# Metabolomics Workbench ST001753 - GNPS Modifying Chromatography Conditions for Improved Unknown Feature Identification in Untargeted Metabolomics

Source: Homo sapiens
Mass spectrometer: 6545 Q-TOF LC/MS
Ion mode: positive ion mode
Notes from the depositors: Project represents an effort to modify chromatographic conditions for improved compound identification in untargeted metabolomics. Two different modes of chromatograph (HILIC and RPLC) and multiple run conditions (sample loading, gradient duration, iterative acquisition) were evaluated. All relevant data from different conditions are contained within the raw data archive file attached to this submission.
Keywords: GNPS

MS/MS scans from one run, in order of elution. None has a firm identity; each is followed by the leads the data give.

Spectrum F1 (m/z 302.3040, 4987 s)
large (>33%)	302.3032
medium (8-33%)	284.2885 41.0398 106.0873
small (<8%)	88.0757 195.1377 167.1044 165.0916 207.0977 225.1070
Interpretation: Likely formula C18H39NO2 ([M+H]+, ion C18H40NO2+).

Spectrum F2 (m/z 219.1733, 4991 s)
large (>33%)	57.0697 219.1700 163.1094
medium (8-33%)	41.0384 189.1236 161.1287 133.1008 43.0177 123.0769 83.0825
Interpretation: By mass alone: 133.1008 C10H13+, 57.0697 C4H9+, 43.0177 C2H3O+, 41.0384 C3H5+.

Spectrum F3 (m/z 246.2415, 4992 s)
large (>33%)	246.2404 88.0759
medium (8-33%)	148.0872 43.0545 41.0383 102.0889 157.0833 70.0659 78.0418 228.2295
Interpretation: By mass alone: 88.0759 C4H10NO+, 43.0545 C3H7+, 41.0383 C3H5+.

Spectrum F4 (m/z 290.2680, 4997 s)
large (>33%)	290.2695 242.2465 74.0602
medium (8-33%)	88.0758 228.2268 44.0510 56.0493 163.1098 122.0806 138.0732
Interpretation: Ion formula probably C16H36NO3+.

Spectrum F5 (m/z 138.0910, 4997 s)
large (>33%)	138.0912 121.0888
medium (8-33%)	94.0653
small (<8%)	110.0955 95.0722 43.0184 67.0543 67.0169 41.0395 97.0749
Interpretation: Losses from the precursor: CO to 110.0955. Likely formula C8H11NO ([M+H]+, ion C8H12NO+).
Chance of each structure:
- 25% 2,4,6-Trimethylpyridine 1-oxide, Cc1cc(C)[n+]([O-])c(C)c1 as [M+H]+
- 13% 1-hydroxy-2,4,5-trimethylpyridin-1-ium, Cc1cc(C)[n+](O)cc1C as [M]+
- 9% 1-hydroxy-2,3,6-trimethylpyridin-1-ium, Cc1ccc(C)[n+](O)c1C as [M]+
- 7% 1-hydroxy-2,3,4-trimethylpyridin-1-ium, Cc1cc[n+](O)c(C)c1C as [M]+
- 4% 2,3,5-trimethyl-1-oxidopyridin-1-ium, Cc1cc(C)c(C)[n+]([O-])c1 as [M+H]+
- 42% not listed

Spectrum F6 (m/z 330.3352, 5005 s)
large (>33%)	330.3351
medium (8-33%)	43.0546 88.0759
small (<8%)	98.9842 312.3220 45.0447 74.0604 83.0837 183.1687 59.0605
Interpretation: Ion formula probably C20H44NO2+.
Chance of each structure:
- 22% eicosanoate, CCCCCCCCCCCCCCCCCCCC(=O)O as [M+NH4]+
- 4% N,N-dimethyl-Safingol, CCCCCCCCCCCCCCCC(O)C(CO)N(C)C as [M+H]+
- 74% not listed

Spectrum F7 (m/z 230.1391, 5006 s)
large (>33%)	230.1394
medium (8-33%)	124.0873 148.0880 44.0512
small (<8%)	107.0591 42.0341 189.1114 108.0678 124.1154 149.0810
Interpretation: Ion formula probably C12H16N5+. This spectrum alone may not be enough to confirm it.

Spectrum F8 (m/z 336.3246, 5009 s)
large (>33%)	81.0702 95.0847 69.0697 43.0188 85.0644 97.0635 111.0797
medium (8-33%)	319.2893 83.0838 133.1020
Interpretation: Composition C22H42NO+; not identified further. This scan alone may not settle the call.

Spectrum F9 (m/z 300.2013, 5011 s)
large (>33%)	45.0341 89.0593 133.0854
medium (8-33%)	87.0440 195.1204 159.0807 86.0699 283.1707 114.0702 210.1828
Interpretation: [M+NH4]+ of C12H26O7, probably Hexaethylene glycol, OCCOCCOCCOCCOCCOCCO.
Chance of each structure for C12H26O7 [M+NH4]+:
- 86% Hexaethylene glycol, OCCOCCOCCOCCOCCOCCO
- 14% not listed

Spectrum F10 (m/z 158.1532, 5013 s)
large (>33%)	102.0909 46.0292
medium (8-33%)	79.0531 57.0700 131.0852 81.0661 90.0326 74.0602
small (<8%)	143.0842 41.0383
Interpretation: Losses from the precursor: C4H8 to 102.0909. Likely formula C9H19NO ([M+H]+, ion C9H20NO+).

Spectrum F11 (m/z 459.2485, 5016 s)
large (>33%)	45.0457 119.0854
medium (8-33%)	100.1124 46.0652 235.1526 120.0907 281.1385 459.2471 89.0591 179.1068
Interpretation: By mass alone: 119.0854 C9H11+, 100.1124 C6H14N+, 89.0591 C4H9O2+, 46.0652 C2H8N+.

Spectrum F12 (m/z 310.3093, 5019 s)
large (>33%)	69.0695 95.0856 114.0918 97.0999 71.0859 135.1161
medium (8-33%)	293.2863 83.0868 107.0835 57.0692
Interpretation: Tentatively the lipid FA 20:1 amide (C20H39NO, [M+H]+).

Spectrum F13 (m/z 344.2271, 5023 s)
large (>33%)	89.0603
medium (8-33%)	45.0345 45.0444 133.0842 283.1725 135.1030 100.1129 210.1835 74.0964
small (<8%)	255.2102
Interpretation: By mass alone: 89.0603 C4H9O2+, 74.0964 C4H12N+.

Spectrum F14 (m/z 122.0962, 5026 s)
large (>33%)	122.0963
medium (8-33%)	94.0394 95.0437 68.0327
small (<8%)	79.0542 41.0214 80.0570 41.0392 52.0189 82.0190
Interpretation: Composition C8H12N+; not identified further.

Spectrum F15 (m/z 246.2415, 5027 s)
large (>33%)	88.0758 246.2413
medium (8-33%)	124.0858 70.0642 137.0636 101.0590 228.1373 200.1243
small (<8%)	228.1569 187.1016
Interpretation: Composition C14H32NO2+; not identified further.
Chance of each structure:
- 30% Myristic acid, CCCCCCCCCCCCCC(=O)O as [M+NH4]+
- 19% 2-[decyl(2-hydroxyethyl)amino]ethanol, CCCCCCCCCCN(CCO)CCO as [M+H]+
- 51% not listed

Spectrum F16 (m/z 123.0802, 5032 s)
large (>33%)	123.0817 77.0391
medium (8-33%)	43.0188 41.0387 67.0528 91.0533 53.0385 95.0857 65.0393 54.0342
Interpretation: Losses from the precursor: CO to 95.0857, CH4O to 91.0533, C2H6O to 77.0391. By mass alone: 95.0857 C7H11+, 91.0533 C7H7+, 77.0391 C6H5+, 53.0385 C4H5+, 41.0387 C3H5+.

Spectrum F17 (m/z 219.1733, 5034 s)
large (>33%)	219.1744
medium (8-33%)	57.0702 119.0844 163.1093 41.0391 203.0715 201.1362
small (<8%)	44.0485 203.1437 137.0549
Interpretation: Ion formula probably C15H23O+.
Chance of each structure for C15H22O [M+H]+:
- 23% 3,5-Di-tert-butylbenzaldehyde, CC(C)(C)c1cc(C=O)cc(C(C)(C)C)c1
- 77% not listed

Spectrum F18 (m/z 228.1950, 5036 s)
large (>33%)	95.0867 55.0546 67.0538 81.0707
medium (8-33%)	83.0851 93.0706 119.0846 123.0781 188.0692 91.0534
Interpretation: Composition C13H26NO2+; not identified further.

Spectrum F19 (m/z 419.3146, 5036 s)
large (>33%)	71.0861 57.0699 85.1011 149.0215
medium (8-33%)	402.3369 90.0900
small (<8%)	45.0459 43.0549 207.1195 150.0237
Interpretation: Ion formula probably C26H43O4+. This spectrum alone may not be enough to confirm it.

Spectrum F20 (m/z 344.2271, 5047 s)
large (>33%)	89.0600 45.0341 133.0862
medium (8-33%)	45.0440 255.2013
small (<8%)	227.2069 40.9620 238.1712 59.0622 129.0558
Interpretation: By mass alone: 133.0862 C6H13O3+, 89.0600 C4H9O2+, 45.0341 C2H5O+.

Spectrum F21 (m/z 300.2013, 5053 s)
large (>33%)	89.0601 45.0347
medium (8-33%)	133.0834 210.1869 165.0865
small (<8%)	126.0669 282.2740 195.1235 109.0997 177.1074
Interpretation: [M+NH4]+ of C12H26O7, probably Hexaethylene glycol, OCCOCCOCCOCCOCCOCCO.

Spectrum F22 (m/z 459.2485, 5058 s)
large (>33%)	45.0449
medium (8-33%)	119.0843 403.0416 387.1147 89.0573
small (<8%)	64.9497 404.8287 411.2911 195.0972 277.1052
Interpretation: Candidate ion formulas, none certain: C25H35N2O6+ (score 0.14, explains 51%).

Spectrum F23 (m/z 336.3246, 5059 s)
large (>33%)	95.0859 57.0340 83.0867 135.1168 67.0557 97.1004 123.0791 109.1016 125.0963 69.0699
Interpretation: Ion formula probably C22H42NO+. This spectrum alone may not be enough to confirm it.

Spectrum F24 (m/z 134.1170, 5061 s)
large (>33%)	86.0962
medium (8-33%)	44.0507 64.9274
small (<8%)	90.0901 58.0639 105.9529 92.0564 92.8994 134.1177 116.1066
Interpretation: Ion formula probably C6H16NO2+. This spectrum alone may not be enough to confirm it.

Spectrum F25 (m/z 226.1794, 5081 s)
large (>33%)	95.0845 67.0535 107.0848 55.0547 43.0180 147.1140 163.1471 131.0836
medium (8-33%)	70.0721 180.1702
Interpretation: Likely formula C13H23NO2 ([M+H]+, ion C13H24NO2+).

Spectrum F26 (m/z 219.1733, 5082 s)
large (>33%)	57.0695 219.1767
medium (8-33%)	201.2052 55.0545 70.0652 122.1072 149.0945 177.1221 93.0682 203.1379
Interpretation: By mass alone: 57.0695 C4H9+, 55.0545 C4H7+.

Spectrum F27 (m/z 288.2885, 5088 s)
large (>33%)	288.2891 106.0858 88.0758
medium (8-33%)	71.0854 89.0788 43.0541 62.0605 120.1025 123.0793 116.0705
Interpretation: Composition C17H38NO2+; not identified further.
Chance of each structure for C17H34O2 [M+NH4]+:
- 30% Methyl hexadecanoate, CCCCCCCCCCCCCCCC(=O)OC
- 19% FA 17:0, CCCCCCCCCCCCCCCCC(=O)O
- 51% not listed

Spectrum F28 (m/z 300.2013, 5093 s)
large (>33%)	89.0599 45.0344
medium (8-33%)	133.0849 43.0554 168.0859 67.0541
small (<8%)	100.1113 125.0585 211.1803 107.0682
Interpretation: [M+NH4]+ of C12H26O7, probably Hexaethylene glycol, OCCOCCOCCOCCOCCOCCO.
Chance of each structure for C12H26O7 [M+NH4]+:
- 88% Hexaethylene glycol, OCCOCCOCCOCCOCCOCCO
- 12% not listed

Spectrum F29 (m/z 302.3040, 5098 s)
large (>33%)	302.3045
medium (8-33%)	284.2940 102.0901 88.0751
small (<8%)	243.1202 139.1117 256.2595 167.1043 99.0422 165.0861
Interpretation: Losses from the precursor: H2O to 284.2940. Likely formula C18H39NO2 ([M+H]+, ion C18H40NO2+).

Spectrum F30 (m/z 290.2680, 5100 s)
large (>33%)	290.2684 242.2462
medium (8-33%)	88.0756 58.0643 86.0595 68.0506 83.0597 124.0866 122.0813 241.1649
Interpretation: Ion formula probably C16H36NO3+.
Chance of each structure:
- 7% 16-hydroxypalmitic acid, O=C(O)CCCCCCCCCCCCCCCO as [M+NH4]+
- 4% N,N-bis(2-hydroxyethyl)dodecan-1-amine oxide, CCCCCCCCCCCC[N+]([O-])(CCO)CCO as [M+H]+
- 89% not listed

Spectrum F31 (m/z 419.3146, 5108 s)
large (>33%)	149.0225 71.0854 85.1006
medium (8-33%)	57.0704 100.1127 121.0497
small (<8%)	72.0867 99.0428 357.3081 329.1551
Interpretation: By mass alone: 100.1127 C6H14N+, 85.1006 C6H13+, 71.0854 C5H11+, 57.0704 C4H9+.

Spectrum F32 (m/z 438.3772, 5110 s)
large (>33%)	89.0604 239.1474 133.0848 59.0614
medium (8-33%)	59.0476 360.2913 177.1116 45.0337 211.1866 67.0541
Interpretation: [M+NH4]+ of C23H48O6; a weak lead is 2-[2-[2-[2-(2-tridecoxyethoxy)ethoxy]ethoxy]ethoxy]ethanol, CCCCCCCCCCCCCOCCOCCOCCOCCOCCO or something close to it.
Chance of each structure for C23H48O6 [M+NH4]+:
- 39% 2-[2-[2-[2-(2-tridecoxyethoxy)ethoxy]ethoxy]ethoxy]ethanol, CCCCCCCCCCCCCOCCOCCOCCOCCOCCO
- 4% CCCCCCCCCC(CCC)OCCOCCOCCOCCOCCO
- 4% CCCCCCCCOCCOCCOCCOCCOCCOCCCCC
- 3% CCCCCCCOCCOCCOCCOCCOCCOCCCCCC
- 50% not listed

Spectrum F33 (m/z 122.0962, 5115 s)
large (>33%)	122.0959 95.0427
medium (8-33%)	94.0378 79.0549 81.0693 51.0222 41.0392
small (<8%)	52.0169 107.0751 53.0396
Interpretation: Composition C8H12N+; not identified further.

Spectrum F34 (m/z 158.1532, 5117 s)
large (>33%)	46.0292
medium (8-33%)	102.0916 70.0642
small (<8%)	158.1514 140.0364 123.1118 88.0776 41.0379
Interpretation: Losses from the precursor: C4H8 to 102.0916. By mass alone: 102.0916 C5H12NO+, 70.0642 C4H8N+. Candidate ion formulas, none certain: C9H20NO+ (score 0.74, explains 77%). The first would be C9H19NO as [M+H]+.
